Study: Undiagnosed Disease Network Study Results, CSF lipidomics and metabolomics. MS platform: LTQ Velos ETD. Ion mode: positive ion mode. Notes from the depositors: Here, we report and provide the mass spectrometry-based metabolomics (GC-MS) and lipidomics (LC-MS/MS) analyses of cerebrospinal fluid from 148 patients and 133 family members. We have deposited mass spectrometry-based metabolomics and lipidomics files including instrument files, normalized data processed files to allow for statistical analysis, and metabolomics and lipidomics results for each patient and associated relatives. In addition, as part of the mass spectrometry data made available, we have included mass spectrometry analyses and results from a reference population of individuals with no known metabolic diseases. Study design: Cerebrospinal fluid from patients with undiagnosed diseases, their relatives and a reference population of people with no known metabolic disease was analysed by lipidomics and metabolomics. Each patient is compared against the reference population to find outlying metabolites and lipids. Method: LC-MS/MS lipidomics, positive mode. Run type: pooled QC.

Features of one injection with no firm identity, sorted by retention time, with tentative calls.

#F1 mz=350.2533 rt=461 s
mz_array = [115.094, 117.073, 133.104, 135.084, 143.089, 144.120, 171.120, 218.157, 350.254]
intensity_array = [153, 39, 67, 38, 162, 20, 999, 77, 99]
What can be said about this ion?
Tentative formulas, best first: C21H36NOS+ 0.39. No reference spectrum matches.

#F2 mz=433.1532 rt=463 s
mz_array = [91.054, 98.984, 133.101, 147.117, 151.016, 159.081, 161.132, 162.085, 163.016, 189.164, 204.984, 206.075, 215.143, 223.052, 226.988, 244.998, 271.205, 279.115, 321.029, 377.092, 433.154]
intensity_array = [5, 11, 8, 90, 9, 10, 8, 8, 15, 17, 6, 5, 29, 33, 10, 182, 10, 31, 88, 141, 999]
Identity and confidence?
Losses from the precursor: C4H8 to 377.092. Fragments with one fitting formula: 147.117 C11H15+. Formula: undetermined. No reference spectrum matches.

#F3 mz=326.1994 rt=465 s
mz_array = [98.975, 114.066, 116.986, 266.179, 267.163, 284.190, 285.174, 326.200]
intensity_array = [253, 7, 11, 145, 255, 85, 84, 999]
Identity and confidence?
Losses from the precursor: C2H2O to 284.190, C2H4O2 to 266.179. Formula: undetermined. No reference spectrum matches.

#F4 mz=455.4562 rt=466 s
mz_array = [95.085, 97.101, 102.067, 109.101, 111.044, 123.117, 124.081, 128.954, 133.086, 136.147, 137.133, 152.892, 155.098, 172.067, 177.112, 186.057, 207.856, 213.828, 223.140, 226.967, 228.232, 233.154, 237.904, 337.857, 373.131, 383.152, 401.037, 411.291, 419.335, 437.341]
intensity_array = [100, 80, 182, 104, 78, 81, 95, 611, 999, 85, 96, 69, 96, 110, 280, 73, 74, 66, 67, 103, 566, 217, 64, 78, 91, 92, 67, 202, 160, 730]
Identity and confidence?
Possibly a dimer of the ion at 228.232. Fragments with one fitting formula: 137.133 C10H17+, 123.117 C9H15+, 97.101 C7H13+, 95.085 C7H11+. Formula: undetermined. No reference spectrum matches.

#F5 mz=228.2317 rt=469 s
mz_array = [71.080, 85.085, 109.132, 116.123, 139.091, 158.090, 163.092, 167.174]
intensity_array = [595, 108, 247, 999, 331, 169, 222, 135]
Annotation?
Tentative composition C14H30NO+. A better scan would help confirm this.

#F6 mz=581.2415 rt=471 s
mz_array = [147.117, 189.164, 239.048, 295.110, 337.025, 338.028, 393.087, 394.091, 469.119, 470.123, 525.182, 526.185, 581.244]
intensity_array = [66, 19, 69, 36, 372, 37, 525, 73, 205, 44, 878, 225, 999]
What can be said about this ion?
Losses from the precursor: C4H8 to 525.182. Fragments with one fitting formula: 147.117 C11H15+. Formula: undetermined. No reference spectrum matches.

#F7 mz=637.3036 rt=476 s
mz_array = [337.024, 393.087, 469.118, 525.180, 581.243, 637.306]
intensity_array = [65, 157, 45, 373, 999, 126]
label = ["", "C15H23O8P2+", "C21H27O8P2+ (C12H24 lost)", "C25H35O8P2+ (C8H16 lost)", "C29H43O8P2+ (C4H8 lost)", "C33H51O8P2+ (precursor)"]
Annotation?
Tentative composition C33H51O8P2+. Another ion of the same compound would help confirm this.

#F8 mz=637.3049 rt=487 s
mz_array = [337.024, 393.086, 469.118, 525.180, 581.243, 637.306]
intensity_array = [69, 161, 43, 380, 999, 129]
label = ["C11H15O8P2+", "C15H23O8P2+", "C21H27O8P2+ (C12H24 lost)", "C25H35O8P2+ (C8H16 lost)", "C29H43O8P2+ (C4H8 lost)", "C33H51O8P2+ (precursor)"]
What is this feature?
Tentative composition C33H51O8P2+. Another ion of the same compound would help confirm this.

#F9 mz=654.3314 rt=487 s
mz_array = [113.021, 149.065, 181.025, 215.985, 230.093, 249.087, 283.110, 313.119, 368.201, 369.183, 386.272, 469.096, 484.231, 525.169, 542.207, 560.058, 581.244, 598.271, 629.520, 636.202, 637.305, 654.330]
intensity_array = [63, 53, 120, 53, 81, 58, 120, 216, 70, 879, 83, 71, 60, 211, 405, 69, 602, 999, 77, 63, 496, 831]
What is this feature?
Losses from the precursor: NH3 to 637.305, C4H8 to 598.271. Tentative formulas, best first: C42H44N3O4+ 0.22; C40H45N3NaO4+ 0.09. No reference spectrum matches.

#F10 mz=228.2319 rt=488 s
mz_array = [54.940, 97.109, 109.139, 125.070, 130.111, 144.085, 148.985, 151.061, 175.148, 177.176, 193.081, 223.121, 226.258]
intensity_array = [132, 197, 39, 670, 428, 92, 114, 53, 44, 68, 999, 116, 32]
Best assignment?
Tentative composition C14H30NO+. A better scan would help confirm this.

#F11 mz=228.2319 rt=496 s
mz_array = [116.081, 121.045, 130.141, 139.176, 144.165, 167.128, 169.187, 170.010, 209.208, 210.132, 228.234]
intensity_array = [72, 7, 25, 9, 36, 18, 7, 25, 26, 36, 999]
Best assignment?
Tentative composition C14H30NO+. A better scan would help confirm this.

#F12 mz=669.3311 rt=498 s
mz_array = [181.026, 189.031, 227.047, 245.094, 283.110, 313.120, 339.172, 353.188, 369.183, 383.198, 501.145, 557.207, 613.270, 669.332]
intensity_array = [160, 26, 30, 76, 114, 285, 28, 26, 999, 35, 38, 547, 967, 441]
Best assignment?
Losses from the precursor: C4H8 to 613.270. Tentative formulas, best first: C41H46N2NaO5+ 0.29. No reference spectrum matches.

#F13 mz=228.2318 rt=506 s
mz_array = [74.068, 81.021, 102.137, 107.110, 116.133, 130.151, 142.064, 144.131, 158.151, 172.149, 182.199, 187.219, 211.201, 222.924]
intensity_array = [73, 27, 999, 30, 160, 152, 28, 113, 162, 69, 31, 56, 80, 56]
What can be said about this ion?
Tentative composition C14H30NO+. A better scan would help confirm this.

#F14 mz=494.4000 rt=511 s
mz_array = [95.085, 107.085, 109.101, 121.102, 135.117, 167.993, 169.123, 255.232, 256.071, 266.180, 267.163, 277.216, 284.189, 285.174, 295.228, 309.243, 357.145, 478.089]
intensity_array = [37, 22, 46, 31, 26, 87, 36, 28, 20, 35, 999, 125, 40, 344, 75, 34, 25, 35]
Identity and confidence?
Tentative formulas, best first: C33H52NO2+ 0.75. If C33H52NO2+: assigned ions: 277.216 C18H29O2+, 109.101 C8H13+. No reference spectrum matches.

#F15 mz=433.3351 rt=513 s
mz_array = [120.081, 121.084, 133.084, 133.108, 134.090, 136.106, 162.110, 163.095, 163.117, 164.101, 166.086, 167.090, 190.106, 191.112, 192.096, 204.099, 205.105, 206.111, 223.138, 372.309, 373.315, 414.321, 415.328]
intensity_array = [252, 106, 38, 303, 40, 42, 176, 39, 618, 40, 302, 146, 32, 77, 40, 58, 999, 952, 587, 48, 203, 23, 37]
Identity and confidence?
Losses from the precursor: C2H4O2 to 373.315. Fragments with one fitting formula: 120.081 C8H10N+. Possible markers: 120.081 (phenylalanine immonium). Formula: undetermined. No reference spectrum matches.
